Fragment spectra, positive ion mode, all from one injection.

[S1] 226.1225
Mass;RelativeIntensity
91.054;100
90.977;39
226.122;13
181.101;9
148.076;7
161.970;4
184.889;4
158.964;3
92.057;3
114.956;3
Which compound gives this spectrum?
The ion is C15H16NO+. This scan alone may not settle the call. Observed at 10.4 min.

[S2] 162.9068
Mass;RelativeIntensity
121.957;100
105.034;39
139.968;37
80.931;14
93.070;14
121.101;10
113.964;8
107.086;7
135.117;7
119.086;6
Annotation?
Reads as inorganic or metal-containing ion. Observed at 10.4 min.

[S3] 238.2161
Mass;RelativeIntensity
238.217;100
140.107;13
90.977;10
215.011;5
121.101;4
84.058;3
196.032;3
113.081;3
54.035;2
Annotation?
Main product ions: 140.107 C8H14NO+, 121.101 C9H13+, 54.035 C3H4N+. Ion formula probably C15H28NO+. Observed at 10.4 min.

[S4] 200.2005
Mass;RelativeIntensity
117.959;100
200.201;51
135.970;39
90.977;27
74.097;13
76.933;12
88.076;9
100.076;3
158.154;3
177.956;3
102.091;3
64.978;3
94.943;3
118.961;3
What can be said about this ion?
Assigned ions: 88.076 C4H10NO+, 74.097 C4H12N+. C12H26NO+; most likely C12H25NO as [M+H]+. No structure assigned. Much of the strong signal is not assigned to this ion. Observed at 10.5 min.

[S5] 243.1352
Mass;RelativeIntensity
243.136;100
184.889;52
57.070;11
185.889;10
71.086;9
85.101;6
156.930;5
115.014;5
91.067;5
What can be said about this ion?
Formula: undetermined. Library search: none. Observed at 10.5 min.

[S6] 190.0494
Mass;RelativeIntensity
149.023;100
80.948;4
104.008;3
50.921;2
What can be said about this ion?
Ion formula probably C10H8NO3+. Observed at 10.6 min.

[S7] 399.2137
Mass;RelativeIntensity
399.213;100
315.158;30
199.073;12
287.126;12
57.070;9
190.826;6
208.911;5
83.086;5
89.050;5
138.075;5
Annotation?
Ion formula probably C22H32NaO5+. Observed at 10.7 min.

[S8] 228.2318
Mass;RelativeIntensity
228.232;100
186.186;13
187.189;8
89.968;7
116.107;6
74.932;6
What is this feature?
Neutral losses: C3H6 to 186.186. Fragments: 186.186 C11H24NO+, 116.107 C6H14NO+. C14H30NO+; most likely C14H29NO as [M+H]+. No structure assigned. Observed at 10.7 min.

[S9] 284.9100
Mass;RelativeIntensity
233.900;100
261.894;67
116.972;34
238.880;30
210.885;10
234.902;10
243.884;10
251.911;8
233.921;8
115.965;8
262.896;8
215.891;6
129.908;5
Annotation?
Reads as inorganic or metal-containing ion. Observed at 10.9 min.

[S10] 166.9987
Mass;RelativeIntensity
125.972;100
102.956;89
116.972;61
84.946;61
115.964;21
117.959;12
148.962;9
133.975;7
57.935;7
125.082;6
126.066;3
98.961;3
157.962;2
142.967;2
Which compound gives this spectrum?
Reads as inorganic or metal-containing ion. Observed at 11.3 min.

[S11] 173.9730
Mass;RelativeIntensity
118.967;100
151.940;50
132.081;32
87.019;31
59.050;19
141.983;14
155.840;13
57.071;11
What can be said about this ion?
Formula: undetermined. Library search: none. Observed at 11.4 min.

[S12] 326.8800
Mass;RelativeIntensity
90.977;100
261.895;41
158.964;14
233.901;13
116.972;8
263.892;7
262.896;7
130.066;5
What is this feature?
Reads as inorganic or metal-containing ion. Observed at 11.5 min.

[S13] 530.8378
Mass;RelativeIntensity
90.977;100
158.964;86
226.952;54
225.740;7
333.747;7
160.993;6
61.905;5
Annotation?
Reads as salt cluster ion (C5H9O12Cl2Na7K+). Observed at 13.6 min.

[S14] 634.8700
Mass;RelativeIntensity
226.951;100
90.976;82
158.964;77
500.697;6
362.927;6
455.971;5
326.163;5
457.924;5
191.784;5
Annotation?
Reads as inorganic or metal-containing ion. Observed at 13.8 min.

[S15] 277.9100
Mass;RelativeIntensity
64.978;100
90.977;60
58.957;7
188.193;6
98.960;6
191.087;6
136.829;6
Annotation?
Reads as inorganic or metal-containing ion. Observed at 13.9 min.

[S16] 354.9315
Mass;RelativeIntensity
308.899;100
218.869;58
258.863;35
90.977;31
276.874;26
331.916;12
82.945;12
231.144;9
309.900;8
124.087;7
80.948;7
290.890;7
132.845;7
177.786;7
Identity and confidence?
Reads as inorganic or metal-containing ion. Observed at 14.0 min.

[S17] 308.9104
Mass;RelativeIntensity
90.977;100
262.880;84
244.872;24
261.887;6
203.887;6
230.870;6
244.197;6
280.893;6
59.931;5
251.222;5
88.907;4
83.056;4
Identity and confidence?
Reads as inorganic or metal-containing ion. Observed at 14.1 min.

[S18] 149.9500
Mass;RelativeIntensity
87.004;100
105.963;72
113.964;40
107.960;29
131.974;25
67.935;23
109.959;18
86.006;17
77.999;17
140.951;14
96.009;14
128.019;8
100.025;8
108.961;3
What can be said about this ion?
Reads as inorganic or metal-containing ion. This scan alone may not settle the call. Observed at 14.1 min.

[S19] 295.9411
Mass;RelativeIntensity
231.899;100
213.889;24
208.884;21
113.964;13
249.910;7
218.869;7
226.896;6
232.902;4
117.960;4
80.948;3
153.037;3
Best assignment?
Reads as inorganic or metal-containing ion. Observed at 14.2 min.

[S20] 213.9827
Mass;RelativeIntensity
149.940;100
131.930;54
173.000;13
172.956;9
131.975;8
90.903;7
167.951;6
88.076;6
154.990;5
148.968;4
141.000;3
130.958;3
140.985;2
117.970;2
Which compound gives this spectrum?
Reads as inorganic or metal-containing ion. Observed at 14.3 min.

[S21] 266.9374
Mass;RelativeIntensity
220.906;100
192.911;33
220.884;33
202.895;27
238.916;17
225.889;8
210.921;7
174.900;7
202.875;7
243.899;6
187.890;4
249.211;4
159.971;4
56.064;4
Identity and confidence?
Reads as inorganic or metal-containing ion. Observed at 14.3 min.

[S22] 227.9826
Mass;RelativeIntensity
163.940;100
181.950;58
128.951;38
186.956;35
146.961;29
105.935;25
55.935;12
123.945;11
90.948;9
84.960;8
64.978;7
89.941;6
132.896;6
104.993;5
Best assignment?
Reads as inorganic or metal-containing ion. Observed at 14.5 min.

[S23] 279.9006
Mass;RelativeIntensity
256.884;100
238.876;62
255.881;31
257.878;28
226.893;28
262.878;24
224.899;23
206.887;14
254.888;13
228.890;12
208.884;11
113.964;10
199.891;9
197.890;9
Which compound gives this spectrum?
Reads as inorganic or metal-containing ion. Observed at 14.7 min.

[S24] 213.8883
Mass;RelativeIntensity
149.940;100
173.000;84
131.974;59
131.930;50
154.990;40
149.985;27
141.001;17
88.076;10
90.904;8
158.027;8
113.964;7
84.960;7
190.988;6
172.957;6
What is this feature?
Reads as inorganic or metal-containing ion. Observed at 14.7 min.

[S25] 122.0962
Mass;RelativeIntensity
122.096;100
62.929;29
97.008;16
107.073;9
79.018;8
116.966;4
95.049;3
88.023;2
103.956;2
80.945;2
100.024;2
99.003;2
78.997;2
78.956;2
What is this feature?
C8H12N+; most likely C8H11N as [M+H]+. No structure assigned. Observed at 15.6 min.

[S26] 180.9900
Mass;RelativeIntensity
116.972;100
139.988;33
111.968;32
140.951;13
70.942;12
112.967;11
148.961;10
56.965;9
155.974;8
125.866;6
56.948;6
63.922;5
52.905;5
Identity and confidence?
Reads as inorganic or metal-containing ion. Observed at 16.0 min.

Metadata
Instrument: Q Exactive
Run type: blank
Project: ONR Primary - Rat - fecal
Tags: ONR, Stool, metabolomics, sleep, GNPS
